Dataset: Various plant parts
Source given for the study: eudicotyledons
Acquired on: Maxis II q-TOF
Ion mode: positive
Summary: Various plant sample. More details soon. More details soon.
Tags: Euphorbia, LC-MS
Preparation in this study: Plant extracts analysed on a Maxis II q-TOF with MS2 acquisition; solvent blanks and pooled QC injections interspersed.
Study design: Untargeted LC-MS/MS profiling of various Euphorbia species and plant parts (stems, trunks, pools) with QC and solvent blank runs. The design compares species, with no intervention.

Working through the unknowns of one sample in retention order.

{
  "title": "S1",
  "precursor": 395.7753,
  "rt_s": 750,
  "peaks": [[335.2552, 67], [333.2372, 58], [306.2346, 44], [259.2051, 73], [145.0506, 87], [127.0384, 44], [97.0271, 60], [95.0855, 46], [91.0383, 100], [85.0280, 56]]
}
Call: Low-mass fragments fit 95.0855 C7H11+, 91.0383 C3H7O3+, 85.0280 C4H5O2+.

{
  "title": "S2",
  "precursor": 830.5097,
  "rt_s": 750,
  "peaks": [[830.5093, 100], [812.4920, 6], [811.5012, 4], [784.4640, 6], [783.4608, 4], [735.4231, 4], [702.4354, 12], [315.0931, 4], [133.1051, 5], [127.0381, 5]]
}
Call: Not annotated.

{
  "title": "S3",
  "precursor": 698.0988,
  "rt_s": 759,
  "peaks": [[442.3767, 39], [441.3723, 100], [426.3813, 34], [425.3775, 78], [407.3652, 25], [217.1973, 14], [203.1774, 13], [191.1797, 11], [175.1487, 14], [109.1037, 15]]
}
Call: Unassigned.

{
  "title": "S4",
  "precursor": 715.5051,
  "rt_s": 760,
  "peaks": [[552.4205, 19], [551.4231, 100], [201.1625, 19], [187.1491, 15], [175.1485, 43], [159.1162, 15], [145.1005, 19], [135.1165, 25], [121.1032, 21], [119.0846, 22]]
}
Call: Low-mass fragments fit 159.1162 C12H15+, 145.1005 C11H13+, 119.0846 C9H11+.

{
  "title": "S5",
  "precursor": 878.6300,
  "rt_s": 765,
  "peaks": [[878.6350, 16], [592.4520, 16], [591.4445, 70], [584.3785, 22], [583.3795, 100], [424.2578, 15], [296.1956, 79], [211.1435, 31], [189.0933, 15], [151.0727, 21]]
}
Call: Not annotated.

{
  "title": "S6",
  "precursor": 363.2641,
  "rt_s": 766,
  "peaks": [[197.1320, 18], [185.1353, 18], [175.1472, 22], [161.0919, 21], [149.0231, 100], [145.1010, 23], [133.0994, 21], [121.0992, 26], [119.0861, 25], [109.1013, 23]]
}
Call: Low-mass fragments fit 161.0919 C6H13N2O3+, 145.1010 C11H13+, 109.1013 C8H13+. Candidate ion formulas, none certain: C19H40O4P+ (score 0.21, explains 53%); C21H35N2O3+ (score 0.13, explains 58%).

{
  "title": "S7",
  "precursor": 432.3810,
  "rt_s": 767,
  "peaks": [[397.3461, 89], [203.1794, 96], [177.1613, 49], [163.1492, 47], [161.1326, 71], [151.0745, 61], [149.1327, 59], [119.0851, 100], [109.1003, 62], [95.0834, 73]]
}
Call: Tentative composition C28H50NO2+. Confidence 0.58.

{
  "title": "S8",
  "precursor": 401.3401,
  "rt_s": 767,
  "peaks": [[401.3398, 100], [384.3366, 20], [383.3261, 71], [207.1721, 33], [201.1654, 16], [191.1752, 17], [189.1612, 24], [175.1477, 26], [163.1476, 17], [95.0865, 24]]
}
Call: Composition C27H45O2+; not identified further.
